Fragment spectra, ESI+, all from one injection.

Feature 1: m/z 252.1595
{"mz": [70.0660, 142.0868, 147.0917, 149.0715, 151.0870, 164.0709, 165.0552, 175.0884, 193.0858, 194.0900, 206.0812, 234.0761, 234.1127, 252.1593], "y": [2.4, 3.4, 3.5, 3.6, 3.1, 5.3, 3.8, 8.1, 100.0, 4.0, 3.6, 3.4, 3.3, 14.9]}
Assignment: The ion is C14H22NO3+. Retention time: 6.7 min.

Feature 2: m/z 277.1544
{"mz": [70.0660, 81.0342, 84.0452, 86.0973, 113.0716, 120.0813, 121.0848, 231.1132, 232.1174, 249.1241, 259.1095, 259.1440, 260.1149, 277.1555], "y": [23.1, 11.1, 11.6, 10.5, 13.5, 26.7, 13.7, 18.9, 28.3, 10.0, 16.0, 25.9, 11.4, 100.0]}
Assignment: The ion is C15H21N2O3+. This ion alone may not settle the call. Retention time: 6.7 min.
Annotated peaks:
70.0660: C4H8N+
81.0342: C5H5O+
84.0452: C4H6NO+
86.0973: C5H12N+
113.0716: C5H9N2O+
120.0813: C8H10N+
231.1132: C13H15N2O2+ loss of C2H6O
249.1241: C13H17N2O3+ loss of C2H4
277.1555: precursor

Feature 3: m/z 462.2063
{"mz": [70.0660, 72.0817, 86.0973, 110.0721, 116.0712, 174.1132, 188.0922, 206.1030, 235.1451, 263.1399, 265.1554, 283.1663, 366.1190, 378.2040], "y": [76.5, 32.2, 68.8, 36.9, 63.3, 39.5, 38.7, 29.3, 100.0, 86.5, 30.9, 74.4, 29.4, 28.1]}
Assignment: Low-mass fragments fit 174.1132 C8H16NO3+, 116.0712 C5H10NO2+, 110.0721 C5H8N3+, 86.0973 C5H12N+, 72.0817 C4H10N+, 70.0660 C4H8N+. Commonly read as 110.0721 (histidine immonium), 86.0973 (leucine or isoleucine immonium), 70.0660 (proline immonium), though other structures fit. Ranked ion formulas (unconfirmed): C23H32N3O5S+ (score 0.09, explains 96%). Retention time: 6.7 min.

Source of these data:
Source given for the study: cereal vinegar sediment (food)
MS platform: Q Exactive HF-X
Study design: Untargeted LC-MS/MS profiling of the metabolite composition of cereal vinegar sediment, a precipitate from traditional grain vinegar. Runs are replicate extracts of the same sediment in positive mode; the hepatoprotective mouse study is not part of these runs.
Extract: 80% methanol
Method: positive mode, HSS T3, Q Exactive HF-X
Material: cereal vinegar sediment
Dataset: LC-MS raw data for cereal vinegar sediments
